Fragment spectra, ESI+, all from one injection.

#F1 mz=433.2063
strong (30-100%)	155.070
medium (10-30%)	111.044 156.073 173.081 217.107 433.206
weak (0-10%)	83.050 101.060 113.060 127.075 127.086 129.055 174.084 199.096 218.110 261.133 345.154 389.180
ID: [M+H]+ of C20H32O10; best candidate, uncertain: 1,4,7,14,17,20-hexaoxacyclohexacosane-8,13,21,26-tetrone, O=C1CCCCC(=O)OCCOCCOC(=O)CCCCC(=O)OCCOCCO1. Class: Carboxylic acids and derivatives. Elutes at 1.1 min.
Structure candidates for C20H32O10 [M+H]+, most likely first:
- 1,4,7,14,17,20-hexaoxacyclohexacosane-8,13,21,26-tetrone, O=C1CCCCC(=O)OCCOCCOC(=O)CCCCC(=O)OCCOCCO1 67%
- other 33%
Peak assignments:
- m/z 433.206 C20H33O10+ precursor
- m/z 389.180 C18H29O9+ (C2H4O lost)
- m/z 217.107 C10H17O5+
- m/z 129.055 C6H9O3+
- m/z 127.075 C7H11O2+
- m/z 111.044 C6H7O2+
- m/z 83.050 C5H7O+

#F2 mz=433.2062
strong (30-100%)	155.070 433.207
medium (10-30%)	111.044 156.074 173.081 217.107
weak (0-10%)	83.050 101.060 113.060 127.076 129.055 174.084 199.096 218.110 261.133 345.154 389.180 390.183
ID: [M+H]+ of C20H32O10; best candidate, uncertain: 1,4,7,14,17,20-hexaoxacyclohexacosane-8,13,21,26-tetrone, O=C1CCCCC(=O)OCCOCCOC(=O)CCCCC(=O)OCCOCCO1. Class: Carboxylic acids and derivatives. Elutes at 0.7 min.
Structure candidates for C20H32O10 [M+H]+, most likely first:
- 1,4,7,14,17,20-hexaoxacyclohexacosane-8,13,21,26-tetrone, O=C1CCCCC(=O)OCCOCCOC(=O)CCCCC(=O)OCCOCCO1 67%
- other 33%
Peak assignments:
- m/z 433.207 C20H33O10+ precursor
- m/z 389.180 C18H29O9+ (C2H4O lost)
- m/z 217.107 C10H17O5+
- m/z 129.055 C6H9O3+
- m/z 127.076 C7H11O2+
- m/z 111.044 C6H7O2+
- m/z 83.050 C5H7O+

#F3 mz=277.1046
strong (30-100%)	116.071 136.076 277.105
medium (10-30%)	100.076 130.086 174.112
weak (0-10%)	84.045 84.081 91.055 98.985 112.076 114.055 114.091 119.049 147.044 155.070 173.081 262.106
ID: Tentative composition C10H22KO6+. This ion alone may not settle the call. Some main peaks are unassigned, so the spectrum may be mixed. Elutes at 0.7 min.

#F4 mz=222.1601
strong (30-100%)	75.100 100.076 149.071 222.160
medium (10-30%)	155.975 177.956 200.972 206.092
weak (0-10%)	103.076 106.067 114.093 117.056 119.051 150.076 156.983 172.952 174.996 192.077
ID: Composition C12H20N3O+; not identified further. A better scan would help confirm this. Elutes at 1.4 min.

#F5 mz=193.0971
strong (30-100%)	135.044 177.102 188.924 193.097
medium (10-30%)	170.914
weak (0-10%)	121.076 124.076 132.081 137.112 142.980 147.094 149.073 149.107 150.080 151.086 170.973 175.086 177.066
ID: Tentative composition C10H13N2O2+. The call may need more than this one scan. Some main peaks are unassigned, so the spectrum may be mixed. Elutes at 1.3 min.

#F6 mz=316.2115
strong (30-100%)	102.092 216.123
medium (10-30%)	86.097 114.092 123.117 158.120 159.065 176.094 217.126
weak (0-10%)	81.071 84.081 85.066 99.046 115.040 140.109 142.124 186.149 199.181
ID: Fragments with one fitting formula: 123.117 C9H15+, 86.097 C5H12N+, 84.081 C5H10N+. Candidate ion formulas, none certain: C16H30NO5+ (55% of fragment height). Elutes at 1.4 min.

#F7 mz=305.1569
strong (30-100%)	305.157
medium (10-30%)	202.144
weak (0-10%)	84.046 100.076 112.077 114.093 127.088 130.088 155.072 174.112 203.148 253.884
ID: Tentative composition C12H26NaO7+. A better scan would help confirm this. Elutes at 1.4 min.

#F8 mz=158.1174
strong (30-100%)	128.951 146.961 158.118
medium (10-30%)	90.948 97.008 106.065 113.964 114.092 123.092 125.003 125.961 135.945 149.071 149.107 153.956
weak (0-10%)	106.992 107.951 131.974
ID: Tentative composition C8H16NO2+. This ion alone may not settle the call. Some main peaks are unassigned, so the spectrum may be mixed. Elutes at 1.0 min.

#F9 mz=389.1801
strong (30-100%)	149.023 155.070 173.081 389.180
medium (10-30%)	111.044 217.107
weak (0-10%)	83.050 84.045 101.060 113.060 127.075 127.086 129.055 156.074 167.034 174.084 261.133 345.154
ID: [M+H]+ of C18H28O9; best candidate, uncertain: 1,4,7,14,17-pentaoxacyclotricosane-8,13,18,23-tetrone, O=C1CCCCC(=O)OCCOC(=O)CCCCC(=O)OCCOCCO1. Elutes at 1.2 min.
Structure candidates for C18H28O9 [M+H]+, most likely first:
- 1,4,7,14,17-pentaoxacyclotricosane-8,13,18,23-tetrone, O=C1CCCCC(=O)OCCOC(=O)CCCCC(=O)OCCOCCO1 65%
- other 35%
Peak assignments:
- m/z 389.180 C18H29O9+ precursor
- m/z 345.154 C16H25O8+ (C2H4O lost)
- m/z 261.133 C12H21O6+
- m/z 217.107 C10H17O5+
- m/z 167.034 C8H7O4+
- m/z 149.023 C8H5O3+
- m/z 129.055 C6H9O3+
- m/z 127.075 C7H11O2+
- m/z 111.044 C6H7O2+
- m/z 83.050 C5H7O+

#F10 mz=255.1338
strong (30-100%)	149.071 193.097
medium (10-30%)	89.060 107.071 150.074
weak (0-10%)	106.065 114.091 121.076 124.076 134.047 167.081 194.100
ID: [M+H]+ of C12H18N2O4; a weak lead is Cc1ccc(NC(=O)OCCOCCO)cc1N or something close to it. Class: Benzene and substituted derivatives. Elutes at 1.3 min.
Structure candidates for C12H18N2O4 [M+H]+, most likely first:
- Cc1ccc(NC(=O)OCCOCCO)cc1N 39%
- Cc1ccc(N)cc1NC(=O)OCCOCCO 21%
- Cc1c(N)cccc1NC(=O)OCCOCCO 15%
- other 25%
Peak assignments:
- m/z 193.097 C10H13N2O2+ (C2H6O2 lost)
- m/z 167.081 C8H11N2O2+ (C4H8O2 lost)
- m/z 149.071 C8H9N2O+
- m/z 121.076 C7H9N2+
- m/z 107.071 C4H11O3+
- m/z 89.060 C4H9O2+

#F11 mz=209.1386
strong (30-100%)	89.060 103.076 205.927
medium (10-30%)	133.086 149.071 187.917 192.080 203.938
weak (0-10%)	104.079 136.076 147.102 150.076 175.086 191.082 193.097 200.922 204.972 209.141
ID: [M+H]+ of C9H20O5, probably COCCOCCOCCOCCO. Class: Organooxygen compounds. Elutes at 1.3 min.
Structure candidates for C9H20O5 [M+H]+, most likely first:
- COCCOCCOCCOCCO 73%
- other 27%
Peak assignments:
- m/z 209.141 C9H21O5+ precursor
- m/z 147.102 C7H15O3+ (*CCOCCOCCOC)
- m/z 133.086 C6H13O3+ (C3H8O2 lost)
- m/z 103.076 C5H11O2+ (*CCOCCOC)
- m/z 89.060 C4H9O2+

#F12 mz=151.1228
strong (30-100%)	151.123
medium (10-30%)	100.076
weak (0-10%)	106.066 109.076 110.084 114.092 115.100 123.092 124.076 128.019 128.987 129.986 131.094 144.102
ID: Tentative composition C9H15N2+. Elutes at 0.7 min.

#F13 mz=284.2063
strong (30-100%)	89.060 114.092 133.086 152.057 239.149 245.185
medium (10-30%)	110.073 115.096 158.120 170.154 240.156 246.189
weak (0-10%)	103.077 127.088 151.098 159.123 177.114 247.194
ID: Tentative composition C12H30NO6+. A better scan would help confirm this. Elutes at 1.0 min.
Peak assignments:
- m/z 239.149 C10H23O6+ (C2H7N lost)
- m/z 170.154 C10H20NO+
- m/z 152.057 C4H10NO5+
- m/z 133.086 C6H13O3+
- m/z 89.060 C4H9O2+

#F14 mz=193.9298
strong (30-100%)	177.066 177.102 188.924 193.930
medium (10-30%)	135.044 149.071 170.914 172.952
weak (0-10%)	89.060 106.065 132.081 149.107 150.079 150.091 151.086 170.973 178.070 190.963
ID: No annotation. Elutes at 1.2 min.

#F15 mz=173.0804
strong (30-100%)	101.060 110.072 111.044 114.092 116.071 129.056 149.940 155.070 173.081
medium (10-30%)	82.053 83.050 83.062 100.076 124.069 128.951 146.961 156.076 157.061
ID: Composition C8H13O4+; not identified further. A better scan would help confirm this. Some main peaks are unassigned, so the spectrum may be mixed. Elutes at 0.9 min.

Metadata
Organism: Homo sapiens
Mass spectrometer: Q Exactive
Study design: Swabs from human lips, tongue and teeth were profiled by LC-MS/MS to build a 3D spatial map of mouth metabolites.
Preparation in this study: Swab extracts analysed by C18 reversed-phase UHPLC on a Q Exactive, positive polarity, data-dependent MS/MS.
Material: mouth swab
Method: C18 RP-UHPLC, Q Exactive, positive mode
Dataset: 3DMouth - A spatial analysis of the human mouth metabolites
Tags: Human, Swab, Mouth, Teeth
